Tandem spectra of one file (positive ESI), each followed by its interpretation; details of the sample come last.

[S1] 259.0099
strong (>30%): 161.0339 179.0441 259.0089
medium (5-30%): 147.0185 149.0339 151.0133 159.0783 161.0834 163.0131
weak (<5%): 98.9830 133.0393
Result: Losses from the precursor: HPO3 to 179.0441, H3PO4 to 161.0339. No formula scored well. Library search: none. Elutes at 335 s.

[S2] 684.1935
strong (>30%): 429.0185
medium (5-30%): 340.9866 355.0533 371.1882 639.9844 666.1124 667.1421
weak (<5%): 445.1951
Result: Likely siloxane background ion. This scan alone may not settle the call. Confidence 0.93. Elutes at 293 s.

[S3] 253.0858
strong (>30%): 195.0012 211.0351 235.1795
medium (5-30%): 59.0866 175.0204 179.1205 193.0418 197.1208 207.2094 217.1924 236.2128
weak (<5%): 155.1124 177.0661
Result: Ion formula probably C16H13O3+. This scan alone may not settle the call. Some main peaks are unassigned, so the spectrum may be mixed. Elutes at 480 s.

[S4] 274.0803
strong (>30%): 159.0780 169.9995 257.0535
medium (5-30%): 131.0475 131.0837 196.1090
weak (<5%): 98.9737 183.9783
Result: Losses from the precursor: NH3 to 257.0535. Candidate ion formulas, none certain: C11H13N3NaO4+, score 0.17. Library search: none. Elutes at 314 s.

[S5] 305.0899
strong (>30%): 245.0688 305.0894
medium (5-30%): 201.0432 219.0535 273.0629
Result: Losses from the precursor: C2H4O2 to 245.0688. Candidate ion formulas, none certain: C11H18N2O6P+, score 0.30; C16H14N2NaO3+, score 0.09. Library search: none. Elutes at 265 s.

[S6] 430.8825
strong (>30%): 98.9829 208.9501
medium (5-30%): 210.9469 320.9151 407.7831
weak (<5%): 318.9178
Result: Likely inorganic or metal-containing ion. Confidence 0.80. Elutes at 269 s.

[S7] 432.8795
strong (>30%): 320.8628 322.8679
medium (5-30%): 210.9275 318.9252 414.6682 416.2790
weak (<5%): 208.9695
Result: Likely inorganic or metal-containing ion. Confidence 0.80. Elutes at 256 s.

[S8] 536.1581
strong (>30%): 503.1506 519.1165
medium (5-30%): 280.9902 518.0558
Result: Likely siloxane background ion. This scan alone may not settle the call. Confidence 0.93. Elutes at 331 s.

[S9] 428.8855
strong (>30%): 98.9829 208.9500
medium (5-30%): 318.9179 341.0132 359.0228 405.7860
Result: Likely inorganic or metal-containing ion. Confidence 0.80. Elutes at 271 s.

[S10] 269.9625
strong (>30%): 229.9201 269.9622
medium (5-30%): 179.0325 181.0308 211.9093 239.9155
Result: Likely inorganic or metal-containing ion. Confidence 0.80. Elutes at 512 s.

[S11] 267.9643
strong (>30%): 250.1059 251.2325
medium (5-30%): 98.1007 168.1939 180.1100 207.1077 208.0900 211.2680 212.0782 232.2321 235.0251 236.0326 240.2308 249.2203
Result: Likely inorganic or metal-containing ion. This scan alone may not settle the call. Confidence 0.78. Elutes at 430 s.

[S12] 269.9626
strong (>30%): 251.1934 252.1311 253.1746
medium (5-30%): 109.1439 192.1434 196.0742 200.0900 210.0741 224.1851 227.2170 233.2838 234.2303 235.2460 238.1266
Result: Likely inorganic or metal-containing ion. This scan alone may not settle the call. Confidence 0.78. Elutes at 298 s.

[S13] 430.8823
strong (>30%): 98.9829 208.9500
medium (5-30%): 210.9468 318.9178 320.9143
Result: Likely inorganic or metal-containing ion. Confidence 0.80. Elutes at 405 s.

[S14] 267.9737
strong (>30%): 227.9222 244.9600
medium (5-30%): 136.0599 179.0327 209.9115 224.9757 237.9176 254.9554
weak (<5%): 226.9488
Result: Likely inorganic or metal-containing ion. Confidence 0.65. Elutes at 254 s.

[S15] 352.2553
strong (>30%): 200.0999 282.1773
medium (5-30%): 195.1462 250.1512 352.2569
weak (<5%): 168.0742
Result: No formula scored well. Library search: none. Elutes at 362 s.

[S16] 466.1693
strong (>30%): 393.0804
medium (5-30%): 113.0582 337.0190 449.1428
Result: No formula scored well. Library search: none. Elutes at 385 s.

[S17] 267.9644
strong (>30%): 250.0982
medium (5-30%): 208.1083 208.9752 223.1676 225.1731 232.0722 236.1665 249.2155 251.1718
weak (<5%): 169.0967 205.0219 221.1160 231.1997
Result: Likely inorganic or metal-containing ion. This scan alone may not settle the call. Confidence 0.78. Elutes at 328 s.

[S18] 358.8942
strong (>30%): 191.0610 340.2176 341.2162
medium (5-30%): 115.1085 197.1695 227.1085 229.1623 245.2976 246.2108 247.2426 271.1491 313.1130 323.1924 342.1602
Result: Likely inorganic or metal-containing ion. This scan alone may not settle the call. Confidence 0.78. Elutes at 242 s.

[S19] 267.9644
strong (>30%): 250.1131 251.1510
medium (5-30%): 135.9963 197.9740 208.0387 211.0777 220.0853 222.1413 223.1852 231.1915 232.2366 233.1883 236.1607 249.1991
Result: Likely inorganic or metal-containing ion. This scan alone may not settle the call. Confidence 0.78. Elutes at 499 s.

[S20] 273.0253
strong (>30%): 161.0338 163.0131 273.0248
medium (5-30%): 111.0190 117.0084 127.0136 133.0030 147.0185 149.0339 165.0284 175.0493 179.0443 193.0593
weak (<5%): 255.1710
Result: Losses from the precursor: HPO3 to 193.0593, H3PO4 to 175.0493. By mass alone: 111.0190 C4H3N2O2+. No formula scored well. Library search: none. Elutes at 250 s.

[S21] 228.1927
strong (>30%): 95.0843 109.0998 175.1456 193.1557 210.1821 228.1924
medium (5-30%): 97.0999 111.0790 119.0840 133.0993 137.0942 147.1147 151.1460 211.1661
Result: Losses from the precursor: NH3 to 211.1661, H2O to 210.1821, H2O + NH3 to 193.1557. No formula scored well. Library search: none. Elutes at 397 s.

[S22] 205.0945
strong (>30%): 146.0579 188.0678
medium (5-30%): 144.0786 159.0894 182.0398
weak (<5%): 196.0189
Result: Losses from the precursor: NH3 to 188.0678. Candidate ion formulas, none certain: C9H14N2NaO2+, score 0.39. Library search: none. Elutes at 232 s.

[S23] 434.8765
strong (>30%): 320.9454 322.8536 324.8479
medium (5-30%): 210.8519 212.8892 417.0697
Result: Likely inorganic or metal-containing ion. This scan alone may not settle the call. Confidence 0.69. Elutes at 277 s.

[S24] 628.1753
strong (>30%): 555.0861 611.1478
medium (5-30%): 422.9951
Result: Losses from the precursor: NH3 to 611.1478. Candidate ion formulas, none certain: C33H30N3O8S+, score 0.37. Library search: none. Elutes at 496 s.

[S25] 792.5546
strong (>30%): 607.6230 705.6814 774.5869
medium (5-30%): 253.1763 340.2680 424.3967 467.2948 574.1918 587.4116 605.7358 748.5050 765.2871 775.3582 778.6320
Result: Ion formula probably C45H79NO8P+. This scan alone may not settle the call. Some main peaks are unassigned, so the spectrum may be mixed. Elutes at 334 s.

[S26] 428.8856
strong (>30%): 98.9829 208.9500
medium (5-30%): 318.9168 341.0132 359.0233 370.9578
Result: Likely inorganic or metal-containing ion. Confidence 0.80. Elutes at 342 s.

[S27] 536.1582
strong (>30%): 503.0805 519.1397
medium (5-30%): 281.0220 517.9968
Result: Likely siloxane background ion. This scan alone may not settle the call. Confidence 0.93. Elutes at 260 s.

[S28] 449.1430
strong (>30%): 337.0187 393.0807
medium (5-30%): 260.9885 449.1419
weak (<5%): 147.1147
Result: Losses from the precursor: C4H8 to 393.0807. Candidate ion formulas, none certain: C22H25O10+, score 0.47. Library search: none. Elutes at 384 s.

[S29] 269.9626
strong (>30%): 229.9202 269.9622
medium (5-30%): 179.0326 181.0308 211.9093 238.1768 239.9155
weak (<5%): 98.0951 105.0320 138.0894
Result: Likely inorganic or metal-containing ion. Confidence 0.80. Elutes at 442 s.

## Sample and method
Sample origin: Homo sapiens
Instrument: LTQ Orbitrap Velos
Method: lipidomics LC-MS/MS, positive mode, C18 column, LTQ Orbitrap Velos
Treatment: mock infection
Extract: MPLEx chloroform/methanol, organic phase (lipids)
Time: 12 h
Material: cultured lung cells, lipid extract
Strain: Calu-3
Data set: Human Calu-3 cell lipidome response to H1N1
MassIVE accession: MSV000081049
